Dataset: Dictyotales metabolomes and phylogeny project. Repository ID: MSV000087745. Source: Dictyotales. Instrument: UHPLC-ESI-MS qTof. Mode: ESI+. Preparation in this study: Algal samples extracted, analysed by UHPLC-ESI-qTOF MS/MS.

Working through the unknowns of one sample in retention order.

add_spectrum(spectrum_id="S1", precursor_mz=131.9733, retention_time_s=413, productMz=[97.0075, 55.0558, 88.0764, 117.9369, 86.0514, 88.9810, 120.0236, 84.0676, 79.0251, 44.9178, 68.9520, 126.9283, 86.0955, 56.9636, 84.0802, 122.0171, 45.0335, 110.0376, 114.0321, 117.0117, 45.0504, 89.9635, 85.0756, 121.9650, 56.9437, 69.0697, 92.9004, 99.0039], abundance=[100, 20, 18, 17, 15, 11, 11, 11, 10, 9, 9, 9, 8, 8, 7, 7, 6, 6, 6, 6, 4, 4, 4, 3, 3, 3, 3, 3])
No confident formula. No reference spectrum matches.

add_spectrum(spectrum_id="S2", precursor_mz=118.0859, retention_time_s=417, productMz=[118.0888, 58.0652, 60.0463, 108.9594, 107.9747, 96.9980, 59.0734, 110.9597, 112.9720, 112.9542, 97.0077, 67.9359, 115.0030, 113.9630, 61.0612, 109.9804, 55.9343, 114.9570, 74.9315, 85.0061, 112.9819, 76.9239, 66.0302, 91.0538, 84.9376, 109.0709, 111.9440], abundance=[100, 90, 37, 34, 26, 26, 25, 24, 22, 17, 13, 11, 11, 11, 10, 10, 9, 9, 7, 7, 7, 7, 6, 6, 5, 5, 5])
Losses from the precursor: C2H4O2 to 58.0652. Small ions: 58.0652 C3H8N+. No confident formula. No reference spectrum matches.

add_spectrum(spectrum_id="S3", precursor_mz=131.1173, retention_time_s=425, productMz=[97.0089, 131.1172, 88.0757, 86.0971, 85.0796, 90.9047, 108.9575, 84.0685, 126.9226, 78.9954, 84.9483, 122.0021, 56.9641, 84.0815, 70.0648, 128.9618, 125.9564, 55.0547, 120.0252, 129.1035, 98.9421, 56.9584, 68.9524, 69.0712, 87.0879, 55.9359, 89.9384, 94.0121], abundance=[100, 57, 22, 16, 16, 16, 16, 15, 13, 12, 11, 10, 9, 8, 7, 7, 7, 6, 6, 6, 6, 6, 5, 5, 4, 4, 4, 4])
Ion formula C6H15N2O+; adduct and structure open. A better scan would help confirm this. Much of the strong signal is not assigned to this ion.

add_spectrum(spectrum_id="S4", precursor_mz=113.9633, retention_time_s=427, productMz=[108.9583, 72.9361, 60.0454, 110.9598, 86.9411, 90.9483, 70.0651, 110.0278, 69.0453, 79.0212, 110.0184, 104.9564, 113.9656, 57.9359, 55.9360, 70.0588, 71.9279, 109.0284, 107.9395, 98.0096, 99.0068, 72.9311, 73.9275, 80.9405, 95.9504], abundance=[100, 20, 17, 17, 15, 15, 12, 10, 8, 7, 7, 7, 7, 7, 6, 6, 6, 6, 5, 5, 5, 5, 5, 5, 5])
Likely inorganic or metal-containing ion. (p = 0.65)

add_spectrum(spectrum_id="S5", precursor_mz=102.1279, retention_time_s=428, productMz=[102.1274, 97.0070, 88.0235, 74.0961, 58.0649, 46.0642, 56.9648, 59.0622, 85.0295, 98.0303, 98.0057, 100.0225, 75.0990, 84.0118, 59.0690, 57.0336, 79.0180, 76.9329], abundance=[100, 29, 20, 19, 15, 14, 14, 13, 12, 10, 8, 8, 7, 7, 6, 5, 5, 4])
Ion formula C6H16N+; adduct and structure open. A better scan would help confirm this.

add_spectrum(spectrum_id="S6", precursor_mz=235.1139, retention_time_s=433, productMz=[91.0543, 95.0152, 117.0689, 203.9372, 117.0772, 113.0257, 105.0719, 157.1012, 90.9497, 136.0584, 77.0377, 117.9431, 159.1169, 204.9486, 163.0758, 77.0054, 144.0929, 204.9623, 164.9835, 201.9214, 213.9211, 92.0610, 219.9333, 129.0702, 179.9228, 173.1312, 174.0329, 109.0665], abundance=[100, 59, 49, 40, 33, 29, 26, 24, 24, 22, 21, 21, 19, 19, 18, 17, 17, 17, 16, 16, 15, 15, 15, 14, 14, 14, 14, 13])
Small ions: 159.1169 C12H15+, 157.1012 C12H13+, 129.0702 C10H9+, 91.0543 C7H7+. Possible markers: 91.0543 (benzyl or tropylium). No confident formula. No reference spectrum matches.

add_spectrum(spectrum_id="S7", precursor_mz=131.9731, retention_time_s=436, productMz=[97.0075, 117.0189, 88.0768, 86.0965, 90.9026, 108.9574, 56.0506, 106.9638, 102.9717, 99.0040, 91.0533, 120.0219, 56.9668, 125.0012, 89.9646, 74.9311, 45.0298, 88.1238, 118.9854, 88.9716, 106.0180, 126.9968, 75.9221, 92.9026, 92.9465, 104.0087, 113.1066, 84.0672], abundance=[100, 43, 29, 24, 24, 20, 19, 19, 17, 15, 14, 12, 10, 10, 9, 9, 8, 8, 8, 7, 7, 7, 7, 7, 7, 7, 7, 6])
No confident formula. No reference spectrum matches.

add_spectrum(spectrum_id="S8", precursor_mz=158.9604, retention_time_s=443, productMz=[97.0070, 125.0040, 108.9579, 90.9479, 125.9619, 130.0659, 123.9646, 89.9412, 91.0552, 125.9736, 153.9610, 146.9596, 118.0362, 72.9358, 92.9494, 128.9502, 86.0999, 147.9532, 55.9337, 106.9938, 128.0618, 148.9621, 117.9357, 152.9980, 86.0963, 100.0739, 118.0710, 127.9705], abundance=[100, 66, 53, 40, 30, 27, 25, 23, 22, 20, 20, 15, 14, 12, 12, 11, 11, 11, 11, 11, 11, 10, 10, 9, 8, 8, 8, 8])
Likely inorganic or metal-containing ion. A better scan would help confirm this. (p = 0.78)

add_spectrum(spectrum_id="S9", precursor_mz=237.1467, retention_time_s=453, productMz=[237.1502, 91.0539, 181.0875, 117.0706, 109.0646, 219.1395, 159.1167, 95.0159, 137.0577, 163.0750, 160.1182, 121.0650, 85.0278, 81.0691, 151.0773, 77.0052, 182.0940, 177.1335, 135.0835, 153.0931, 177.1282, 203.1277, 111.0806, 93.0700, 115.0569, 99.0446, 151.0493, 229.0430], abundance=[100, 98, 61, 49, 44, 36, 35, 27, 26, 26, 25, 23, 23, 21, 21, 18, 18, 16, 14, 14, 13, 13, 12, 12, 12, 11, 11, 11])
Small ions: 159.1167 C12H15+, 111.0806 C7H11O+, 99.0446 C5H7O2+, 93.0700 C7H9+, 91.0539 C7H7+. Possible markers: 91.0539 (benzyl or tropylium). No confident formula. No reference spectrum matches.

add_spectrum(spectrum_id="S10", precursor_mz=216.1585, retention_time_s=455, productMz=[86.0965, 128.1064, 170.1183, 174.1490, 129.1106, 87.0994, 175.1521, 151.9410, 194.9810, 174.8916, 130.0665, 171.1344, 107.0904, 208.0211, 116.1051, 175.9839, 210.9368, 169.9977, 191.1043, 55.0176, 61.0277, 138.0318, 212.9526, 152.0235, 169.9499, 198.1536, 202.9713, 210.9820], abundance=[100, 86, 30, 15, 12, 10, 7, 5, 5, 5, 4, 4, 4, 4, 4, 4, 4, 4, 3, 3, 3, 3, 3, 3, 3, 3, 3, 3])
[M+H]+ of C11H21NO3; best candidate, uncertain: Ethyl 3-(N-butylacetamido)propionate, CCCCN(CCC(=O)OCC)C(C)=O. A better scan would help confirm this. (p = 0.54).
Chance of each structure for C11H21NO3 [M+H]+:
- Ethyl 3-(N-butylacetamido)propionate, CCCCN(CCC(=O)OCC)C(C)=O (0.54)
- not listed (0.46)
Peaks:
- 86.0965 C5H12N+ (C6H10O3 lost)
- 128.1064 C7H14NO+ (C4H8O2 lost)
- 170.1183 C9H16NO2+ (C2H6O lost)
- 174.1490 C9H20NO2+ (C2H2O lost)

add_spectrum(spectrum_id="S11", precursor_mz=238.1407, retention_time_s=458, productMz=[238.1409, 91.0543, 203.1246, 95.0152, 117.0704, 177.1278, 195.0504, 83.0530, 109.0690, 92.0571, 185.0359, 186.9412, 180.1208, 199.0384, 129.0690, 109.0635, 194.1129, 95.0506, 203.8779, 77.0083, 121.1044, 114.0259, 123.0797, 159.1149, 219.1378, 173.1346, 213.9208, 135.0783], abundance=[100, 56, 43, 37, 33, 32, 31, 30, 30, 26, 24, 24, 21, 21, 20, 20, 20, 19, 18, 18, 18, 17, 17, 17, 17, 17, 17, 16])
No confident formula. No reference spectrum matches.

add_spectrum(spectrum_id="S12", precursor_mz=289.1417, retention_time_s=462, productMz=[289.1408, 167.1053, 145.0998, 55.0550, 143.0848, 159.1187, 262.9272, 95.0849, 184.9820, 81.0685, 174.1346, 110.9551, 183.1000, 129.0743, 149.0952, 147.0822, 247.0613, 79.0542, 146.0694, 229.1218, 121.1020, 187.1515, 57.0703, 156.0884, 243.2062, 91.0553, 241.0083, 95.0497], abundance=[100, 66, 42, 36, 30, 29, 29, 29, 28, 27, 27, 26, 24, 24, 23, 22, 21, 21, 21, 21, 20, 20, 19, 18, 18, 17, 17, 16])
Best ion formula, uncertain: C15H22NaO4+. A better scan would help confirm this.

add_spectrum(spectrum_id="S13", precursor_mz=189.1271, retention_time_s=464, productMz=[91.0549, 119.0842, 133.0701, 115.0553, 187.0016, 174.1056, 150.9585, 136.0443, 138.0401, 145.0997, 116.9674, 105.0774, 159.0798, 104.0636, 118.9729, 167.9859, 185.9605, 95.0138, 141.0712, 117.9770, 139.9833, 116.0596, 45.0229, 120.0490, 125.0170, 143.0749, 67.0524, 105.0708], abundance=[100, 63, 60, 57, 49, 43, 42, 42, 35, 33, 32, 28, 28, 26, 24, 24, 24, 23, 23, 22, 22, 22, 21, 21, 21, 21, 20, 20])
Best ion formula, uncertain: C13H17O+. Much of the strong signal is not assigned to this ion.

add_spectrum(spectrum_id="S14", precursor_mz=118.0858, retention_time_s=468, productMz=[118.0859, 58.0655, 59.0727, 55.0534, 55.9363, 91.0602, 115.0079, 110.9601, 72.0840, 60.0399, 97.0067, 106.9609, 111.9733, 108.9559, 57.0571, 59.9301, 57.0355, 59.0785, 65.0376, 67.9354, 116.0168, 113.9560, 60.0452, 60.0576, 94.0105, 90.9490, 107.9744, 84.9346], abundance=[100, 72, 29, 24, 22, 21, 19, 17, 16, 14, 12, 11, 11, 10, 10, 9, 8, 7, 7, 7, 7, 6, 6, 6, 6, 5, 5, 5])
Ion formula C5H12NO2+; adduct and structure open.

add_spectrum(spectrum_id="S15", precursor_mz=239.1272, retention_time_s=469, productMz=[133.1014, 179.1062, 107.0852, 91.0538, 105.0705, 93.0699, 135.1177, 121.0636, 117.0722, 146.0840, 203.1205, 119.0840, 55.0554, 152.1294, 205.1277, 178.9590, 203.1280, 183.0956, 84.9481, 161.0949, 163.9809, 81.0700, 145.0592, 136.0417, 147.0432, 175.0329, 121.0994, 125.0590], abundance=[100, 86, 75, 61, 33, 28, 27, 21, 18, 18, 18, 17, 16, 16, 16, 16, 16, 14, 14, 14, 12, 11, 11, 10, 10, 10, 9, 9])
Likely formula C13H18O4 ([M+H]+, ion C13H19O4+). (p = 0.77).
Chance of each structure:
- CC(=O)OC1CC(C)(C)C2=CC(=O)OC2(C)C1 as [M+H]+ (in silico) (0.09)
- CC(=O)OC1CCC2(C)OC(=O)C=C2C1(C)C as [M+H]+ (0.09)
- CC(=O)OC1CC(C)(C)C2(O)CC(=O)OC2(C)C1 as [M+H-H2O]+ (in silico) (0.03)
- not listed (0.79)
Peaks:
- 81.0700 C6H9+ (C7H10O4 lost)
- 91.0538 C7H7+ (C6H12O4 lost)
- 93.0699 C7H9+ (C6H10O4 lost)
- 105.0705 C8H9+ (C5H10O4 lost)
- 107.0852 C8H11+ (C5H8O4 lost)
- 125.0590 C7H9O2+ (C6H10O2 lost)
- 133.1014 C10H13+ (C3H6O4 lost)
- 135.1177 C10H15+ (C3H4O4 lost)
- 179.1062 C11H15O2+ (C2H4O2 lost)

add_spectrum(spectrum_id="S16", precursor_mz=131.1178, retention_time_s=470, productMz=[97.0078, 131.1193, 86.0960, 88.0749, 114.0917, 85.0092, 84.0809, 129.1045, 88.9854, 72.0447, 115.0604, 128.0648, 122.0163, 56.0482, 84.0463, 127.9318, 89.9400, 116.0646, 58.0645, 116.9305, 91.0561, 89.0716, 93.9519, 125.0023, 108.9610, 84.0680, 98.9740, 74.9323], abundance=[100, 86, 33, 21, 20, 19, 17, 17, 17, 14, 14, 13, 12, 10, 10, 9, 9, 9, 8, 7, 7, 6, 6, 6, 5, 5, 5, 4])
Likely formula C6H14N2O ([M+H]+, ion C6H15N2O+).

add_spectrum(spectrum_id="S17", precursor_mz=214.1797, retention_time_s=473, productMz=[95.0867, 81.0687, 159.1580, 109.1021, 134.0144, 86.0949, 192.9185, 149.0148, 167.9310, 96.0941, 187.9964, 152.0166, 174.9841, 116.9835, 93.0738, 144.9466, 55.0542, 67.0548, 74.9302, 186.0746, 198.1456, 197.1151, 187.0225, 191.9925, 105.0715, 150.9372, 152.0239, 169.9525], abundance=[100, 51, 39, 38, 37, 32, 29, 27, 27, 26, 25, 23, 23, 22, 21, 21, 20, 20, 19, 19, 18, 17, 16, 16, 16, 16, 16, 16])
Best ion formula, uncertain: C12H24NO2+. Much of the strong signal is not assigned to this ion.

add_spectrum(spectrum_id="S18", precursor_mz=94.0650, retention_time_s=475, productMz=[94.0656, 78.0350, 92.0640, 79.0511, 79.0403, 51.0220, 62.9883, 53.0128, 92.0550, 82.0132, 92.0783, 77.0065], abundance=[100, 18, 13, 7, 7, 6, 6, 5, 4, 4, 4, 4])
Ion formula C6H8N+; adduct and structure open.

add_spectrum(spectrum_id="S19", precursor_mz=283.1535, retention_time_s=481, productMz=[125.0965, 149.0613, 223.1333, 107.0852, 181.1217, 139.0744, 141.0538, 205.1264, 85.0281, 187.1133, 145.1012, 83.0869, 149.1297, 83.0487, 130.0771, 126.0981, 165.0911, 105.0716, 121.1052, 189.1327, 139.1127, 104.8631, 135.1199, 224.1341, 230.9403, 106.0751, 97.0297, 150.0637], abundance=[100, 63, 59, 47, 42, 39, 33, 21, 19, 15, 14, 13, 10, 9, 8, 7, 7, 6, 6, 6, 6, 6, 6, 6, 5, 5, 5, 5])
Best ion formula, uncertain: C15H23O5+. A better scan would help confirm this. (p = 0.81).
Peaks:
- 83.0487 C5H7O+
- 85.0281 C4H5O2+ (C11H18O3 lost)
- 107.0852 C8H11+ (C7H12O5 lost)
- 125.0965 C8H13O+ (C7H10O4 lost)
- 139.1127 C9H15O+ (C6H8O4 lost)
- 145.1012 C11H13+ (C4H10O5 lost)
- 165.0911 C10H13O2+ (C5H10O3 lost)
- 181.1217 C11H17O2+ (C4H6O3 lost)
- 223.1333 C13H19O3+ (C2H4O2 lost)
